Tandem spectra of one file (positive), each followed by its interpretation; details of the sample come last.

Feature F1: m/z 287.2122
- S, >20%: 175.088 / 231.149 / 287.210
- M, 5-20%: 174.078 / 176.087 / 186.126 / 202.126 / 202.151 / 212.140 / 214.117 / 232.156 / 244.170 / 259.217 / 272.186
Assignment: Mass differences fit CO to 259.217, C4H8 to 231.149. Tentative formulas, best first: C18H27N2O+, score 0.78. If right, neutral C18H26N2O, [M+H]+. If C18H27N2O+: assigned ions: 259.217 C17H27N2+, 244.170 C16H22NO+, 231.149 C14H19N2O+, 186.126 C13H16N+, 175.088 C10H11N2O+. Elutes at 4.5 min.

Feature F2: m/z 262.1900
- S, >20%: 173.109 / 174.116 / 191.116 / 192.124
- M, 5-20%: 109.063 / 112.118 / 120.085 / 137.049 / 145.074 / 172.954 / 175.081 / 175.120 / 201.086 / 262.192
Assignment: Tentative formulas, best first: C15H24N3O+, score 0.15. Elutes at 3.4 min.

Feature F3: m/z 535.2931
- S, >20%: 145.102 [C11H13+] / 148.005 / 157.105 [C9H17S+] / 159.118 [C12H15+] / 197.132 [C15H17+] / 211.146 [C16H19+] / 225.164 [C17H21+] / 251.180 [C19H23+] / 365.284 [C23H41OS+] / 366.284 / 383.293 / 384.298 / 401.304 [C23H45O3S+] / 463.249 [C26H39O5S+ (H8O4 lost)]
Assignment: C26H47O9S+; most likely C26H46O9S as [M+H]+. No structure assigned. Confidence 0.91. Elutes at 3.7 min.

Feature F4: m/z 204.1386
- S, >20%: 188.108 [C12H14NO+ (CH4 lost)] / 189.115 / 204.139 [precursor]
- M, 5-20%: 174.091 [C11H12NO+ (C2H6 lost)] / 189.066 / 190.115
- W, <5%: 106.072 / 107.071 / 147.095 / 147.115 [C11H15+ (C2H3NO lost)] / 180.058
Assignment: C13H18NO+; most likely C13H17NO as [M+H]+. No structure assigned. Confidence 0.84. Elutes at 5.9 min.

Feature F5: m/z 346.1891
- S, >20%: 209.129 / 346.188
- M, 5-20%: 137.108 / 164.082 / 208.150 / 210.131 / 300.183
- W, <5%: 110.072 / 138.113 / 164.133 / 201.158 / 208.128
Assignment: Mass differences fit CH2O2 to 300.183. Low-mass fragments fit 137.108 C8H13N2+. Tentative formulas, best first: C14H28N5O3S+, score 0.15. Elutes at 3.3 min.

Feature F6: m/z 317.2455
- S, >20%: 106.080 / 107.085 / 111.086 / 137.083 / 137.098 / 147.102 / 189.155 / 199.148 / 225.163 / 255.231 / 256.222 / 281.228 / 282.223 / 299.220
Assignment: Best ion formula, uncertain: C21H33O2+. Elutes at 6.0 min.

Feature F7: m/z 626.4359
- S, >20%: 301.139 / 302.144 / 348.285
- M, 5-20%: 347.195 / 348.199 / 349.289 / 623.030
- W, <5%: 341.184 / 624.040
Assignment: Tentative formulas, best first: C31H65NO9P+, score 0.09. Elutes at 6.9 min.

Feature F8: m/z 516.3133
- S, >20%: 253.167 / 257.161 [C11H21N4O3+] / 417.244 [C17H33N6O6+ (C5H9NO lost)] / 418.250 / 516.314 [precursor]
- M, 5-20%: 115.087 [C5H11N2O+] / 175.118 [C6H15N4O2+] / 197.131 [C15H17+] / 215.140 [C10H19N2O3+] / 225.124 [C11H17N2O3+] / 254.168 / 258.167 / 271.175 [C12H23N4O3+] / 399.232 [C17H31N6O5+]
Assignment: C22H42N7O7+; most likely C22H41N7O7 as [M+H]+. No structure assigned. Confidence 0.86. Elutes at 3.4 min.

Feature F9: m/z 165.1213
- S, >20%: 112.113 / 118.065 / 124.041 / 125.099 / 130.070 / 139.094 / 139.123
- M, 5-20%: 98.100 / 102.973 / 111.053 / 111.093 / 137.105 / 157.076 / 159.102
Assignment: No annotation. Elutes at 3.5 min.

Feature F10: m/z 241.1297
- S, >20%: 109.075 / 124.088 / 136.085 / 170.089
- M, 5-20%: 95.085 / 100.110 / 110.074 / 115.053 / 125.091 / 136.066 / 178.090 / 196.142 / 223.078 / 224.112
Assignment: Mass differences fit C2H8NO4P to 100.110. Tentative formulas, best first: C10H17N4O3+, score 0.19. Elutes at 2.8 min.

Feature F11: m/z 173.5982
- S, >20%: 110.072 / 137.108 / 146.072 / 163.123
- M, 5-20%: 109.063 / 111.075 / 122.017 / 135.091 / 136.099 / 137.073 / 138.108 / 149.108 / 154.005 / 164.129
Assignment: No confident match or formula. Elutes at 3.2 min.

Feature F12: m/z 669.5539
- S, >20%: 346.270 [C20H37NNaO2+] / 347.274
- M, 5-20%: 394.270
Assignment: Best ion formula, uncertain: C40H74N2NaO4+. Confidence 0.88. Elutes at 6.6 min.

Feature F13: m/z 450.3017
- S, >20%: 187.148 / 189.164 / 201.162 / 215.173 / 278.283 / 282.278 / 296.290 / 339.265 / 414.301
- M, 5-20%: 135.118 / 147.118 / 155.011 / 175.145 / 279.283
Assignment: Low-mass fragments fit 135.118 C10H15+. Elutes at 5.9 min.

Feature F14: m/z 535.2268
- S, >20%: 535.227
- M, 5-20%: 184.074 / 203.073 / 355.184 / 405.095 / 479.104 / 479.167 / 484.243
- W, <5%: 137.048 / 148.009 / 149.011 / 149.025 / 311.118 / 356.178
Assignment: Mass differences fit C4H8 to 479.167. Elutes at 7.2 min.

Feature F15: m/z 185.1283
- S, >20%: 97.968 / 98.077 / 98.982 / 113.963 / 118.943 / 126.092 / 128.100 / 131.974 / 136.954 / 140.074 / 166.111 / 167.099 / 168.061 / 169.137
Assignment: Best ion formula, uncertain: C9H17N2O2+. Much of the strong signal is not assigned to this ion. Elutes at 3.3 min.

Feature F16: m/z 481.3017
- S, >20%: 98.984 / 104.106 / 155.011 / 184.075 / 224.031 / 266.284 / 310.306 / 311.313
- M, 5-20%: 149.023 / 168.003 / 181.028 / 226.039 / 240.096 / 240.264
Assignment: Low-mass fragments fit 104.106 C5H14NO+. Elutes at 6.6 min.

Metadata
Source given for the study: animalia
Instrument: maXis
Preparation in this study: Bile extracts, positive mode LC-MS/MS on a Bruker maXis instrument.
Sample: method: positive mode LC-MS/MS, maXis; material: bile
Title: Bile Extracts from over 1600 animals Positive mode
Keywords: Bile Acids, Animals, Bile Salts
